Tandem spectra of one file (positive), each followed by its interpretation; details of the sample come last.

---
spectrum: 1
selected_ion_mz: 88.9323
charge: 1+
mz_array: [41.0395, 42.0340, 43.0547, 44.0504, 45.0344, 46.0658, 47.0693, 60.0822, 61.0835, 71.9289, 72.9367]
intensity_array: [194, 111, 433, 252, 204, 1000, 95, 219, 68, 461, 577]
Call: Probably not a sample metabolite as such: iron adduct ion, FeHO2+.

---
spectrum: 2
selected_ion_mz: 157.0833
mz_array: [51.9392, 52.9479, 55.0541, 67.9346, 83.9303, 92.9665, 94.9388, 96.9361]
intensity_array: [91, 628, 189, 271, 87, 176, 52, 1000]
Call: Likely inorganic or metal-containing ion.

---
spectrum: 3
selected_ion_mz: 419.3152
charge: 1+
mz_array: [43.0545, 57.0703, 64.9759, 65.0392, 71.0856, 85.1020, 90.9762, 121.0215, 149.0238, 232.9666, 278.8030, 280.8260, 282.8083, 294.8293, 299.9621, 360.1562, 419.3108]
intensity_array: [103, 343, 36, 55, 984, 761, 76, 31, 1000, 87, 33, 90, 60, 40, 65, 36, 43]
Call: Tentative formulas, best first: C26H43O4+ (score 0.79, explains 58%). Top candidate: [M+H]+ of C26H42O4. If C26H43O4+: main product ions: 149.0238 C8H5O3+, 85.1020 C6H13+, 71.0856 C5H11+, 65.0392 C5H5+, 57.0703 C4H9+, 43.0545 C3H7+. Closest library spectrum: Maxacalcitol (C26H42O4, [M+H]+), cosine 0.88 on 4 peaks; too weak to name it.

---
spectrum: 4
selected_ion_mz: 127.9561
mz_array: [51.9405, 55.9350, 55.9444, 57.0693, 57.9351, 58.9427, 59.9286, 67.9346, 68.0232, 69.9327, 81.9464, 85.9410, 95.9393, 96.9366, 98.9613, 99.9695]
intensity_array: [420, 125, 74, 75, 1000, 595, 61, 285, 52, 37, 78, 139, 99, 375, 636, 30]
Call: Likely inorganic or metal-containing ion.

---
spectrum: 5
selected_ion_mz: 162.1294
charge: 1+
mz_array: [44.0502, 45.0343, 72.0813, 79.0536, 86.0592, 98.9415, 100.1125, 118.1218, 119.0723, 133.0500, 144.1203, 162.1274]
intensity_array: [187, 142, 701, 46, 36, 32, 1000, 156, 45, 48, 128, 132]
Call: By mass alone: 44.0502 C2H6N+.

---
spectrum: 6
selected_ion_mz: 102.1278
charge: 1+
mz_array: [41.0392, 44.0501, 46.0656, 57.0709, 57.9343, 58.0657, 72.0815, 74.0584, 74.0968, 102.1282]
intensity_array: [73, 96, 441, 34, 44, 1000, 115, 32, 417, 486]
label: ["C3H5+ loss of C3H11N", "C2H6N+ loss of C4H10", "C2H8N+ loss of C4H8", null, null, "C3H8N+ loss of C3H8", "C4H10N+ loss of C2H6", null, "C4H12N+ loss of C2H4", "C6H16N+ precursor"]
Call: Likely Triethylamine, CCN(CC)CC (C6H15N, [M+H]+). Class: Organonitrogen compounds.
Chance of each structure for C6H15N [M+H]+: Triethylamine, CCN(CC)CC 0.80; something else 0.20

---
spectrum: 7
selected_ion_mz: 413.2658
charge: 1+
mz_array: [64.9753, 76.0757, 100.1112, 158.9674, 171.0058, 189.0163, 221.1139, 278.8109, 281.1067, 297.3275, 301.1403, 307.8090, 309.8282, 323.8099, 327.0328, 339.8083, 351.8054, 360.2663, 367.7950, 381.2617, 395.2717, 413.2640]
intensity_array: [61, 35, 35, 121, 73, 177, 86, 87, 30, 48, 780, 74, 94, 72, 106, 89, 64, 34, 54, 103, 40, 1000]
label: [null, null, null, null, null, "C8H6NaO4+", "C11H18NaO3+", null, null, null, "C16H22NaO4+", null, null, null, null, null, null, null, null, null, null, "C24H38NaO4+ precursor"]
Call: [M+Na]+ of C24H38O4; a weak lead is Diisooctyl phthalate, CC(C)CCCCCOC(=O)c1ccccc1C(=O)OCCCCCC(C)C or something close to it. Class: Benzene and substituted derivatives.
Chance of each structure for C24H38O4 [M+Na]+: Dioctyl Phthalate, CCCCCCCCOC(=O)c1ccccc1C(=O)OCCCCCCCC 0.30; Diisooctyl phthalate, CC(C)CCCCCOC(=O)c1ccccc1C(=O)OCCCCCC(C)C 0.11; CCCCCCC(C)OC(=O)c1ccccc1C(=O)OC(C)CCCCCC 0.05; something else 0.54

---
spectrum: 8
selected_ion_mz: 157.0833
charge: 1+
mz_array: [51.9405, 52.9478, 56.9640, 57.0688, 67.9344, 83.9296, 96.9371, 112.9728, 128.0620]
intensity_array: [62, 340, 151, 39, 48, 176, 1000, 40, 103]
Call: Likely inorganic or metal-containing ion.

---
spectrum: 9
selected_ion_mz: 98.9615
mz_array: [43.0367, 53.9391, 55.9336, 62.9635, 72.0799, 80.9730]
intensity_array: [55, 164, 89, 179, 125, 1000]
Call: Likely inorganic or metal-containing ion.

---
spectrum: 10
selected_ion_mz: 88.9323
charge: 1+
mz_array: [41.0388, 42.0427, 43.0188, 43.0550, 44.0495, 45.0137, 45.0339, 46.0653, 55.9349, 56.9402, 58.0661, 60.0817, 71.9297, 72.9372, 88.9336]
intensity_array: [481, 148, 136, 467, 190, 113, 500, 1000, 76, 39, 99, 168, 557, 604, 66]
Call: Probably not a sample metabolite as such: iron adduct ion, FeHO2+.

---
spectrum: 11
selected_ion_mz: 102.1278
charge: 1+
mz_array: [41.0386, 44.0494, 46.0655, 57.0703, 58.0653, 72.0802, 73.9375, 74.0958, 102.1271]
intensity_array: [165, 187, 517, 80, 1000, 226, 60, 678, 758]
label: ["C3H5+ loss of C3H11N", "C2H6N+ loss of C4H10", "C2H8N+ loss of C4H8", "C4H9+ loss of C2H7N", "C3H8N+ loss of C3H8", "C4H10N+ loss of C2H6", null, "C4H12N+ loss of C2H4", "C6H16N+ precursor"]
Call: Likely Triethylamine, CCN(CC)CC (C6H15N, [M+H]+). Class: Organonitrogen compounds.
Chance of each structure for C6H15N [M+H]+: Triethylamine, CCN(CC)CC 0.80; something else 0.20

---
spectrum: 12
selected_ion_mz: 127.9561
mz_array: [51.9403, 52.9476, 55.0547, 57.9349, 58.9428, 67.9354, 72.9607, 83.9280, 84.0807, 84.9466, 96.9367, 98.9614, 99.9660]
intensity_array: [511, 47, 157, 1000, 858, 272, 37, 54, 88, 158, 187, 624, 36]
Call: Likely inorganic or metal-containing ion.

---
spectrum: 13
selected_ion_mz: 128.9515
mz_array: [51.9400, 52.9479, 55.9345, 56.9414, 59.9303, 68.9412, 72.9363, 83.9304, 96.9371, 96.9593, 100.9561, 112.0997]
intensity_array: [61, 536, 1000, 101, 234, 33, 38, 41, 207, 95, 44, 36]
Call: Likely inorganic or metal-containing ion.

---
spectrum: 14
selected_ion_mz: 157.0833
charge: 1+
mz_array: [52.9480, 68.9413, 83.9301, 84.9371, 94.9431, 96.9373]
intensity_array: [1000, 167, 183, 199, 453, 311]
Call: Likely inorganic or metal-containing ion.

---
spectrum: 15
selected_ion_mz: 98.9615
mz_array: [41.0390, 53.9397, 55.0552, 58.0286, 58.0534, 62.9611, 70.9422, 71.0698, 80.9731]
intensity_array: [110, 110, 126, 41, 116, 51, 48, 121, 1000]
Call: Likely inorganic or metal-containing ion.

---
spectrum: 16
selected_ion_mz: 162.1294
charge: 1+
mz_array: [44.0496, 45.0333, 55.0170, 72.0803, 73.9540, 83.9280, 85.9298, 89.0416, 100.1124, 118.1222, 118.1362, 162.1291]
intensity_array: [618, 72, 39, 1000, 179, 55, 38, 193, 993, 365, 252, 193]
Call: By mass alone: 100.1124 C6H14N+, 72.0803 C4H10N+, 44.0496 C2H6N+.

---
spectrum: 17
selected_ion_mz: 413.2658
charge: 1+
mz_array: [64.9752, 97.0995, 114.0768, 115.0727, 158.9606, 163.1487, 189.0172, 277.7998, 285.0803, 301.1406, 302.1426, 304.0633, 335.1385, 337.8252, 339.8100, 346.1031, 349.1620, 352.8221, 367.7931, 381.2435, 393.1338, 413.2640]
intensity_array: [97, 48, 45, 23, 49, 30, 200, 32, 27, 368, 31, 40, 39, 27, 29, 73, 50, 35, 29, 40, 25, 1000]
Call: [M+Na]+ of C24H38O4; a weak lead is Dioctyl Phthalate, CCCCCCCCOC(=O)c1ccccc1C(=O)OCCCCCCCC or something close to it.

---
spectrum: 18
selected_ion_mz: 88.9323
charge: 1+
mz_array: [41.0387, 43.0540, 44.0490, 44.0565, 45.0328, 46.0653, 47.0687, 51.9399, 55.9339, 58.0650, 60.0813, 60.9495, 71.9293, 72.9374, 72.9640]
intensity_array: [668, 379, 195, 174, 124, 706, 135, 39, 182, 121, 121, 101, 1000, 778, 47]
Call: Probably not a sample metabolite as such: iron adduct ion, FeHO2+.

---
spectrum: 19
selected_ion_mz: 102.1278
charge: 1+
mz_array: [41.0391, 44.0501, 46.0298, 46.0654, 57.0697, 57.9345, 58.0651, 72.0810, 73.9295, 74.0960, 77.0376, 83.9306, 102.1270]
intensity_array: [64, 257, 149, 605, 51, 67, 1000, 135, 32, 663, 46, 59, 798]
label: ["C3H5+ loss of C3H11N", "C2H6N+ loss of C4H10", null, "C2H8N+ loss of C4H8", "C4H9+ loss of C2H7N", null, "C3H8N+ loss of C3H8", "C4H10N+ loss of C2H6", null, "C4H12N+ loss of C2H4", null, null, "C6H16N+ precursor"]
Call: Likely Triethylamine, CCN(CC)CC (C6H15N, [M+H]+). Class: Organonitrogen compounds.
Chance of each structure for C6H15N [M+H]+: Triethylamine, CCN(CC)CC 0.80; something else 0.20

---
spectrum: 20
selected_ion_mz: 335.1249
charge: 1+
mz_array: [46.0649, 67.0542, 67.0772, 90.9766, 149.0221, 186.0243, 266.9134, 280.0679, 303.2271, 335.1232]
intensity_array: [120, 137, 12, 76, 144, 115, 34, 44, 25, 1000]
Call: Tentative composition C19H20NaO4+.

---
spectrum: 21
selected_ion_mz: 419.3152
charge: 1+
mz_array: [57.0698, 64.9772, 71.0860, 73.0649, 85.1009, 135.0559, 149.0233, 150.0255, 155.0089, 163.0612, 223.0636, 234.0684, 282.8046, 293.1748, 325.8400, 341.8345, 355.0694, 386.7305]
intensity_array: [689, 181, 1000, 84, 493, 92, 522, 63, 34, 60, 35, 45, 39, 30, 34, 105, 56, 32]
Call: Tentative formulas, best first: C26H43O4+ (score 0.67, explains 53%). Top candidate: [M+H]+ of C26H42O4. If C26H43O4+: peaks explained: 149.0233 C8H5O3+, 85.1009 C6H13+, 73.0649 C4H9O+, 71.0860 C5H11+, 57.0698 C4H9+. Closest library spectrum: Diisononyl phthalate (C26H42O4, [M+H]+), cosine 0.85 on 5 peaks; too weak to name it.

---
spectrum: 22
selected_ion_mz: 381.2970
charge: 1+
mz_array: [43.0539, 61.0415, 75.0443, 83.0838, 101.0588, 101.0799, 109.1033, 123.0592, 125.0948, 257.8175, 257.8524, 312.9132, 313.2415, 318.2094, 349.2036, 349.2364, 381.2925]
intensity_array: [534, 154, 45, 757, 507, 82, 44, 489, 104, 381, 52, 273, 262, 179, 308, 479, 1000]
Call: By mass alone: 75.0443 C3H7O2+, 43.0539 C3H7+.

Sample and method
Organism: Homo sapiens
MS platform: 6545 Q-TOF LC/MS
Dataset: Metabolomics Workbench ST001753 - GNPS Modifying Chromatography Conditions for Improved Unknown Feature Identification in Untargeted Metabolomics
